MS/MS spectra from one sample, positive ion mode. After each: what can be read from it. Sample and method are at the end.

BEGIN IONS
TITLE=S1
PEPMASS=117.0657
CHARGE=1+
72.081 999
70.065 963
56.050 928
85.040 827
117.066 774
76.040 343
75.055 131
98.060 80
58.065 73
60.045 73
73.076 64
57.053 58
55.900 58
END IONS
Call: Composition C4H9N2O2+; not identified further. Estimated probability 1.00. RT = 701 s

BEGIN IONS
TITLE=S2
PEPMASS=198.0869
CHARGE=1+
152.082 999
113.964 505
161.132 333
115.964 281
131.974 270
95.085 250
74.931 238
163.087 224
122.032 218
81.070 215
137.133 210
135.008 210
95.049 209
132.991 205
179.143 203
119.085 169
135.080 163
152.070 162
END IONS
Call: Ion formula probably C8H12N3O3+. Some main peaks are unassigned, so the spectrum may be mixed. RT = 328 s

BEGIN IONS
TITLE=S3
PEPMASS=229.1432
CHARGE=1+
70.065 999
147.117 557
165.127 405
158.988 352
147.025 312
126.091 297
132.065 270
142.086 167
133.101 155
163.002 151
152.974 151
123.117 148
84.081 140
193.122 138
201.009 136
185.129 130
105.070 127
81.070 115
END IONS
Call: Mass differences fit 2 H2O to 193.122, CH2O2 + H2O to 165.127. By mass alone: 165.127 C11H17O+, 123.117 C9H15+, 84.081 C5H10N+, 81.070 C6H9+, 70.065 C4H8N+. Possible markers: 70.065 (proline immonium). RT = 335 s

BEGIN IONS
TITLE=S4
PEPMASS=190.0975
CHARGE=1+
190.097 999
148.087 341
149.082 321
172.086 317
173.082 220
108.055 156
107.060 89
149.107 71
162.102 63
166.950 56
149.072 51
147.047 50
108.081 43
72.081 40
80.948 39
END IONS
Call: Ion C10H12N3O+, likely [M+H]+ of C10H11N3O; structure open. Estimated probability 0.76. RT = 560 s.
Structure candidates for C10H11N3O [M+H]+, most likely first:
- 0.10 Cc1cc(C)n2c(=O)cc(C)nc2n1 (in silico)
- 0.90 none of these

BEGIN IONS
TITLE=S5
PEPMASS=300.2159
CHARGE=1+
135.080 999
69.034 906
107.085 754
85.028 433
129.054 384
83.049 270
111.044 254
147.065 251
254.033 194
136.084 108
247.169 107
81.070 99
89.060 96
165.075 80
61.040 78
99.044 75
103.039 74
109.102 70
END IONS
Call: Ranked ion formulas (unconfirmed): C16H30NO4+ 0.65. By mass alone: 111.044 C6H7O2+, 107.085 C8H11+, 103.039 C4H7O3+, 89.060 C4H9O2+, 85.028 C4H5O2+, 83.049 C5H7O+, 81.070 C6H9+, 69.034 C4H5O+. RT = 329 s

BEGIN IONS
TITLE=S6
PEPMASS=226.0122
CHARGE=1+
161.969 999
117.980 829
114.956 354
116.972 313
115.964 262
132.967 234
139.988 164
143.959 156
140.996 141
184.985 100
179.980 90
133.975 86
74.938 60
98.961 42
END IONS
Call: Reads as inorganic or metal-containing ion. Estimated probability 0.80. RT = 714 s

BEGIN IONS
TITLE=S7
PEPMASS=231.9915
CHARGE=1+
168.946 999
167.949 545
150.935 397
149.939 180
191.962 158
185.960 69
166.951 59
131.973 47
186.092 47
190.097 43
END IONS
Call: Reads as inorganic or metal-containing ion. Estimated probability 0.80. RT = 461 s

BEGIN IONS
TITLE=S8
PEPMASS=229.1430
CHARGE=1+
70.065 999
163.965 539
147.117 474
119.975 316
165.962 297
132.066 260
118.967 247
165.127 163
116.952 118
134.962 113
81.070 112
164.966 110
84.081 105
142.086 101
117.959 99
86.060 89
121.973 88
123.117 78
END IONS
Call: Mass differences fit CH2O2 + H2O to 165.127. By mass alone: 123.117 C9H15+, 84.081 C5H10N+, 81.070 C6H9+, 70.065 C4H8N+. Possible markers: 70.065 (proline immonium). RT = 431 s

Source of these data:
Sample origin: Homo sapiens
Instrument: Q Exactive
Preparation in this study: Urine analyzed by C18 reversed-phase UHPLC on a Q Exactive mass spectrometer in positive ionization mode.
Study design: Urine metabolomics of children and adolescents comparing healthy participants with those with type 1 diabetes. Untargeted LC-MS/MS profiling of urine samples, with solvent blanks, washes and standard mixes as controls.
Material: urine
Clinical group: type 1 diabetes
Method: C18 RP-UHPLC positive mode, Q Exactive
Data set: SEED Grants - - Urine
Accession: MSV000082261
